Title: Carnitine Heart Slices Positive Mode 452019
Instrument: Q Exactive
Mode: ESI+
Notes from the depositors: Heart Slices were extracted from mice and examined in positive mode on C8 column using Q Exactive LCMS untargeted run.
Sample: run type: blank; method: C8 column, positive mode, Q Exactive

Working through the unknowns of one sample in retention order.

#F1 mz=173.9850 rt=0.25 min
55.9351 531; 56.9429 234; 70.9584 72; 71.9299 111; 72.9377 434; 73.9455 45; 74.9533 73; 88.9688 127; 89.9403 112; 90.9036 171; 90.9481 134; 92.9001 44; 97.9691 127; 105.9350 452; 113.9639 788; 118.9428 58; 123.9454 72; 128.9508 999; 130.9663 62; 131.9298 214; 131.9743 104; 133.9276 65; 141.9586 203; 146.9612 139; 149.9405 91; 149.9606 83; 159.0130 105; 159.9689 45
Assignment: Likely inorganic or metal-containing ion.

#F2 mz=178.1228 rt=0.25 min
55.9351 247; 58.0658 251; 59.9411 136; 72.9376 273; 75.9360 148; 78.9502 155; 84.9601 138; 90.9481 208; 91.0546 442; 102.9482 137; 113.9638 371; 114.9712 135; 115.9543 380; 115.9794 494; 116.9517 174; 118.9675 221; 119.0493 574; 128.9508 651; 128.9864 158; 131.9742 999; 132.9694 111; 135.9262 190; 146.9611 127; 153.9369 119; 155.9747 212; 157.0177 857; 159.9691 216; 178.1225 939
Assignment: Precursor loses C3H9N to 119.0493. Best ion formula, uncertain: C11H16NO+. Much of the strong signal is not assigned to this ion.

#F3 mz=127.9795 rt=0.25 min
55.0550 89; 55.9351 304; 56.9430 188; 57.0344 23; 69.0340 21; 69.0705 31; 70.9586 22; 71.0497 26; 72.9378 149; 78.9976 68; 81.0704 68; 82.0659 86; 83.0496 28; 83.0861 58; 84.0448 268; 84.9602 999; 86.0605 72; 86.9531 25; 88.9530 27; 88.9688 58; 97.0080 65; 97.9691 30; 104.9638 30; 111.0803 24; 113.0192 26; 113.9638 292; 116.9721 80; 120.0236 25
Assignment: No formula scored well. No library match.

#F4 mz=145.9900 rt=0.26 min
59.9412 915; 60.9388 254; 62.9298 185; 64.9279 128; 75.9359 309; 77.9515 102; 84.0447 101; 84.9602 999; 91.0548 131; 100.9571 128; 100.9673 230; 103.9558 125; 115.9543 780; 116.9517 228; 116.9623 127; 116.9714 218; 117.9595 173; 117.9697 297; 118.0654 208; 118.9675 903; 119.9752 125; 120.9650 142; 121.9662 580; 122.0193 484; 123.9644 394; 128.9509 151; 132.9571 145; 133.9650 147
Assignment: Likely inorganic or metal-containing ion.

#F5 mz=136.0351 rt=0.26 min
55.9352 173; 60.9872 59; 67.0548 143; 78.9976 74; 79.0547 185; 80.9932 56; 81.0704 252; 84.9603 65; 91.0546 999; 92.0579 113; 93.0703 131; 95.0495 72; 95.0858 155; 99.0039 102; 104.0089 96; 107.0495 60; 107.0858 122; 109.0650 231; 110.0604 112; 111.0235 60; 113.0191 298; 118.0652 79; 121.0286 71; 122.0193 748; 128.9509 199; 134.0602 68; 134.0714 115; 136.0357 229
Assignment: Fragments with one fitting formula: 91.0546 C7H7+. Commonly read as 91.0546 (benzyl or tropylium), though other structures fit. No formula scored well. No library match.

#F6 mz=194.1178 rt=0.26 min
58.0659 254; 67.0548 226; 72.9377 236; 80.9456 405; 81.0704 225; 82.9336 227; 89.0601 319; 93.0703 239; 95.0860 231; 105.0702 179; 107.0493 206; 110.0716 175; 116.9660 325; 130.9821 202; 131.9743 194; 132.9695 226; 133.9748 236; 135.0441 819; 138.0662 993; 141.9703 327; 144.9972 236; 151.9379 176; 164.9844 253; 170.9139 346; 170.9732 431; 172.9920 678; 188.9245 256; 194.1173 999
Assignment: Precursor loses C3H9N to 135.0441. Ion C11H16NO2+, likely [M+H]+ of C11H15NO2; structure open.

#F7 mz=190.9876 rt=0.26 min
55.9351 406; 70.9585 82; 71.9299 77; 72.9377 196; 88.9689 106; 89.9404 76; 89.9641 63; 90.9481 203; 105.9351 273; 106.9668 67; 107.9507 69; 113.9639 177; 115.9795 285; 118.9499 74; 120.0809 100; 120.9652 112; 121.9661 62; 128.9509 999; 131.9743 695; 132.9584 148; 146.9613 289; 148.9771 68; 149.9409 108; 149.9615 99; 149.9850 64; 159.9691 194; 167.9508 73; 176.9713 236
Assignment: Likely inorganic or metal-containing ion.

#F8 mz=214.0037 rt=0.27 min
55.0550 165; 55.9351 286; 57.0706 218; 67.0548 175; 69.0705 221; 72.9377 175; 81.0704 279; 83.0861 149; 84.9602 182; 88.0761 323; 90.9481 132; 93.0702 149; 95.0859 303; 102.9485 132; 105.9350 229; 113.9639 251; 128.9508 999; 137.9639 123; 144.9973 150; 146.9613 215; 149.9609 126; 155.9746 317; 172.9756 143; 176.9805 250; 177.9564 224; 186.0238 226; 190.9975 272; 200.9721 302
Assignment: Precursor loses C5H7NO3 to 84.9602. No formula scored well. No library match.

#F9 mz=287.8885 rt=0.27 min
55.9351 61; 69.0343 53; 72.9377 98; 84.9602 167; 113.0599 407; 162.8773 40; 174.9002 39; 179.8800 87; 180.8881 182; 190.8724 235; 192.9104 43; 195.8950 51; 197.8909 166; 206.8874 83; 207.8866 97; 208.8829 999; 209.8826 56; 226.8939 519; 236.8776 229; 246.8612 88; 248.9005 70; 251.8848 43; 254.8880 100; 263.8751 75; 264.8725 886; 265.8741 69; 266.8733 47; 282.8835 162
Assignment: Likely inorganic or metal-containing ion.

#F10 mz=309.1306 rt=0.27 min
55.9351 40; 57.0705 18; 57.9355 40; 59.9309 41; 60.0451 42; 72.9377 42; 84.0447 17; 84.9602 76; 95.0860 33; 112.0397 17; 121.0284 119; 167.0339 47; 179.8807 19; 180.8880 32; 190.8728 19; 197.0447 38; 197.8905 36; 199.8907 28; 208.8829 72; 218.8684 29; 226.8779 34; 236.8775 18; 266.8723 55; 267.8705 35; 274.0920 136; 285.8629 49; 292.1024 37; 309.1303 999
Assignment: Fragments with one fitting formula: 95.0860 C7H11+, 60.0451 C2H6NO+, 57.0705 C4H9+. No formula scored well. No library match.

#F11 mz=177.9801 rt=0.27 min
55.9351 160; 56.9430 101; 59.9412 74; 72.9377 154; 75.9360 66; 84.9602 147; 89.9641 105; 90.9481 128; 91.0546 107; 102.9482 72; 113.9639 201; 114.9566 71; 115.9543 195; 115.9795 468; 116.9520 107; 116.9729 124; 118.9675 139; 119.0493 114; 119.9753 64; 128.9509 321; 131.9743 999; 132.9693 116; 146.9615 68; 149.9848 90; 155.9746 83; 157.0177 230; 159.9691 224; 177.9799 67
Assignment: Likely inorganic or metal-containing ion.

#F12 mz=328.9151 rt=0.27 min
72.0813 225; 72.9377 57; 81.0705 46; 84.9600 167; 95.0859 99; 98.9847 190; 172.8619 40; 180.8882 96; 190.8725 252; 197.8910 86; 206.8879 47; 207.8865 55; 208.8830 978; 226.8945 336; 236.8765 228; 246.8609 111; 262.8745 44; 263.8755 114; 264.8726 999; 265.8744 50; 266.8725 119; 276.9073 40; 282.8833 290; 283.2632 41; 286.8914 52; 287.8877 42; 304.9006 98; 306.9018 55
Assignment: Likely inorganic or metal-containing ion.

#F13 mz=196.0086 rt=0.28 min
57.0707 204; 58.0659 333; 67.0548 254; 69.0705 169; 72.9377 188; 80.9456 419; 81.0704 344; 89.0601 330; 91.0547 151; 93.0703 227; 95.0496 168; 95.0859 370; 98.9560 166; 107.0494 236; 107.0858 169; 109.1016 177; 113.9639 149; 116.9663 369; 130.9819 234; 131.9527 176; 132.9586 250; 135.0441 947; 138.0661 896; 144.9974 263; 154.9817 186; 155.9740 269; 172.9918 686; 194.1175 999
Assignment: No formula scored well. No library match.

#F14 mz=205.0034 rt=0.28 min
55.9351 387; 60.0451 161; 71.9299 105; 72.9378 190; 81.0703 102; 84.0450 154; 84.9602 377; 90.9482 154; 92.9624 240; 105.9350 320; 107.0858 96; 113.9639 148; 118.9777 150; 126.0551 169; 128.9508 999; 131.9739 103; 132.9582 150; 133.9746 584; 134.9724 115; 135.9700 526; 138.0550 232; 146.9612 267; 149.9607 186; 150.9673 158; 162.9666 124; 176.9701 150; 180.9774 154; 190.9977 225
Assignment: Likely inorganic or metal-containing ion.

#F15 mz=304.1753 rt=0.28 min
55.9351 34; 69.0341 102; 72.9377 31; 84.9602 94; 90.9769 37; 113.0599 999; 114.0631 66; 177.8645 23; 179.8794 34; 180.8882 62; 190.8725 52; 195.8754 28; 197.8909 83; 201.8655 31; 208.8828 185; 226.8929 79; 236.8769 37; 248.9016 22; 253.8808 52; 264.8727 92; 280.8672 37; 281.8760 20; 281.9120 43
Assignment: Tentatively C=C(C)C(=O)OCCOCCOCCOC(=O)C(=C)C (C14H22O6, [M+NH4]+).
Ranked candidates for C14H22O6 [M+NH4]+: 0.63 C=C(C)C(=O)OCCOCCOCCOC(=O)C(=C)C | 0.37 other
